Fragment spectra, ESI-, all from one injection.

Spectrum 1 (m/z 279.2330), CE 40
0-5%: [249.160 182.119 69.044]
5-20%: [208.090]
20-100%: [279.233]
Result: Ion formula probably C18H31O2-. tR 304 s.

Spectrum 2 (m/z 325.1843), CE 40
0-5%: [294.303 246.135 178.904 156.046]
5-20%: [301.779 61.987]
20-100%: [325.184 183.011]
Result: Ion formula probably C18H29O3S-. Likely class: Benzene and substituted derivatives. tR 314 s.
Peaks:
  183.011 = C8H7O3S-
  325.184 = precursor

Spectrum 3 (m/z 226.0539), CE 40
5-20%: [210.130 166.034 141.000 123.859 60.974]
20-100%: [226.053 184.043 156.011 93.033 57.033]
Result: Composition C10H12NO3S-; not identified further. This scan alone may not settle the call. tR 307 s.

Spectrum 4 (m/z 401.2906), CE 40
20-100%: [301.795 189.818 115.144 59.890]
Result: Ion formula probably C22H41O6-. Much of the strong signal is not assigned to this ion. tR 312 s.

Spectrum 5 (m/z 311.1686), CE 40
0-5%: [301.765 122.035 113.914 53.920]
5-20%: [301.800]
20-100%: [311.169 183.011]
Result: Likely formula C17H28O3S ([M-H]-, ion C17H27O3S-). Likely class: Benzene and substituted derivatives. This scan alone may not settle the call. tR 306 s.
Possible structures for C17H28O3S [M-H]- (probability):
  4-undecan-3-ylbenzenesulfonic acid, CCCCCCCCC(CC)c1ccc(S(=O)(=O)O)cc1: 0.12
  4-undecan-6-ylbenzenesulfonic acid, CCCCCC(CCCCC)c1ccc(S(=O)(=O)O)cc1: 0.10
  C11-LAS, CCCCCCC(CCCC)c1ccc(S(=O)(=O)O)cc1: 0.06
  4-undecan-2-ylbenzenesulfonic acid, CCCCCCCCCC(C)c1ccc(S(=O)(=O)O)cc1: 0.06
  none of these: 0.66
Peaks:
  183.011 = C8H7O3S-
  311.169 = precursor

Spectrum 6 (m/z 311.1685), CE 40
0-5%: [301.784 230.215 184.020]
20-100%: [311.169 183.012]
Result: Likely formula C17H28O3S ([M-H]-, ion C17H27O3S-). tR 310 s.
Possible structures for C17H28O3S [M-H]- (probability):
  4-undecan-3-ylbenzenesulfonic acid, CCCCCCCCC(CC)c1ccc(S(=O)(=O)O)cc1: 0.25
  4-undecylbenzenesulfonic acid, CCCCCCCCCCCc1ccc(S(=O)(=O)O)cc1: 0.10
  C11-LAS, CCCCCCC(CCCC)c1ccc(S(=O)(=O)O)cc1: 0.04
  none of these: 0.61
Peaks:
  183.012 = C8H7O3S-
  311.169 = precursor

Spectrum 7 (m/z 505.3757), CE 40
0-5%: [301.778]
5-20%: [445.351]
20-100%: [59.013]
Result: Ion formula probably C27H53O8-. This scan alone may not settle the call. tR 317 s.

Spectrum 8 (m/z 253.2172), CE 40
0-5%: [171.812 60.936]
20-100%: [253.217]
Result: Ion formula probably C16H29O2-. This scan alone may not settle the call. tR 305 s.

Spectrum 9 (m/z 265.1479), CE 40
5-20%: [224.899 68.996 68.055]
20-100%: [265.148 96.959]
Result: Composition C12H25O4S-; not identified further. This scan alone may not settle the call. tR 306 s.

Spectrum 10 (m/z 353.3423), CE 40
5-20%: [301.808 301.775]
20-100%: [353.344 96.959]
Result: Ion formula probably C23H45O2-. tR 311 s.

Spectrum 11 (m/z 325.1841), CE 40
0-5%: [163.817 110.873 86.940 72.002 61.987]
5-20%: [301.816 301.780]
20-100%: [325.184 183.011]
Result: Composition C18H29O3S-; not identified further. Likely class: Benzene and substituted derivatives. This scan alone may not settle the call. tR 305 s.
Peaks:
  183.011 = C8H7O3S-
  325.184 = precursor

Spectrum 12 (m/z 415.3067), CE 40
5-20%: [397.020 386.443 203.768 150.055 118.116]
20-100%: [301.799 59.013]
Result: Ion formula probably C23H43O6-. This scan alone may not settle the call. tR 307 s.

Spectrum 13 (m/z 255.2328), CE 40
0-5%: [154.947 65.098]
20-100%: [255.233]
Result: Ion formula probably C16H31O2-. This scan alone may not settle the call. tR 308 s.

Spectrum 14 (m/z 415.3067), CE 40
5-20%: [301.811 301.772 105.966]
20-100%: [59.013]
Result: Ion formula probably C23H43O6-. This scan alone may not settle the call. tR 302 s.

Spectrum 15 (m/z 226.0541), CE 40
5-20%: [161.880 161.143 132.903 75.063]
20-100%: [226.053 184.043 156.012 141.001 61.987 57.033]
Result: Composition C10H12NO3S-; not identified further. This scan alone may not settle the call. tR 313 s.

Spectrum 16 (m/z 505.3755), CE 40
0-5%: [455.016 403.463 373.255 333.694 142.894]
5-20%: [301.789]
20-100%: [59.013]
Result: Ion formula probably C27H53O8-. This scan alone may not settle the call. tR 304 s.

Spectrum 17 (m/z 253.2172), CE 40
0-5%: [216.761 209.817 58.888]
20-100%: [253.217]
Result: Ion formula probably C16H29O2-. tR 309 s.

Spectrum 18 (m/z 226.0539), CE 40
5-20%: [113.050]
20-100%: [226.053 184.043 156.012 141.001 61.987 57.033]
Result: Ion formula probably C10H12NO3S-. This scan alone may not settle the call. tR 302 s.

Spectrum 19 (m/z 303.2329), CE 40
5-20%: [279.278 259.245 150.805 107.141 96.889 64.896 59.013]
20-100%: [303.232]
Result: Composition C20H31O2-; not identified further. This scan alone may not settle the call. tR 302 s.

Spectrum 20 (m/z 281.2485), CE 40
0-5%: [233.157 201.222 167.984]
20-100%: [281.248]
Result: Composition C18H33O2-; not identified further. tR 316 s.

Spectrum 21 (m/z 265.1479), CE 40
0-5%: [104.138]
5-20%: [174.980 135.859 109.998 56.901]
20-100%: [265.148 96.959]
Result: Ion formula probably C12H25O4S-. tR 310 s.

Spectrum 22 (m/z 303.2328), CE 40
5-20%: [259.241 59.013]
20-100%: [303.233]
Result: Composition C20H31O2-; not identified further. This scan alone may not settle the call. tR 306 s.

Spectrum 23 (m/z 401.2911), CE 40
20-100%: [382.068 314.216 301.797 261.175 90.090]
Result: Ion formula probably C22H41O6-. This scan alone may not settle the call. Much of the strong signal is not assigned to this ion. tR 303 s.

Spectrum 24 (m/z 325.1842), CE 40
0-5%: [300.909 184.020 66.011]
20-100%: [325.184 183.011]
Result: Ion formula probably C18H29O3S-. tR 309 s.

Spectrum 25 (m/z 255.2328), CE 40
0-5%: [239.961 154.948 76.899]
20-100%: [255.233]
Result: Ion formula probably C16H31O2-. tR 303 s.

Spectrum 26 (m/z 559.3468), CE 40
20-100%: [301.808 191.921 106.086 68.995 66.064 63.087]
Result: Ion formula probably C25H47N6O8-. Much of the strong signal is not assigned to this ion. tR 305 s.

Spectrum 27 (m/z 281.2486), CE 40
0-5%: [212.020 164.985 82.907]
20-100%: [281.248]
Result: Ion formula probably C18H33O2-. tR 303 s.

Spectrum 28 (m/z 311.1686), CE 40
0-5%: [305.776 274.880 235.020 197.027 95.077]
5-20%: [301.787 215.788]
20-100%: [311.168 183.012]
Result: Likely C11-LAS, CCCCCCC(CCCC)c1ccc(S(=O)(=O)O)cc1 or a close isomer (C17H28O3S, [M-H]-). tR 302 s.
Possible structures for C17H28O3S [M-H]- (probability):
  C11-LAS, CCCCCCC(CCCC)c1ccc(S(=O)(=O)O)cc1: 0.26
  4-undecan-3-ylbenzenesulfonic acid, CCCCCCCCC(CC)c1ccc(S(=O)(=O)O)cc1: 0.11
  4-undecylbenzenesulfonic acid, CCCCCCCCCCCc1ccc(S(=O)(=O)O)cc1: 0.11
  4-undecan-2-ylbenzenesulfonic acid, CCCCCCCCCC(C)c1ccc(S(=O)(=O)O)cc1: 0.04
  none of these: 0.48
Peaks:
  183.012 = C8H7O3S-
  197.027 = C9H9O3S-
  311.168 = precursor

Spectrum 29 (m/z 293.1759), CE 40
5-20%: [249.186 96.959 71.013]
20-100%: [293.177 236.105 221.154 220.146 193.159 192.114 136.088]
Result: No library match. No confident formula. Precursor loses CO2 to 249.186. tR 310 s.

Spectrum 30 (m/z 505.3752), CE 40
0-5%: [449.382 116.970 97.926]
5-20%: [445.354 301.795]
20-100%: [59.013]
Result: Ion formula probably C27H53O8-. This scan alone may not settle the call. tR 312 s.

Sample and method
Mass spectrometer: Thermo Q Exactive HF hybrid Orbitrap
Study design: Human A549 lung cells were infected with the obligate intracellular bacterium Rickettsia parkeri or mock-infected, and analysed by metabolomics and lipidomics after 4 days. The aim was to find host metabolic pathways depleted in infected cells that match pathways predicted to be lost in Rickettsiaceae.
Run type: blank
Project: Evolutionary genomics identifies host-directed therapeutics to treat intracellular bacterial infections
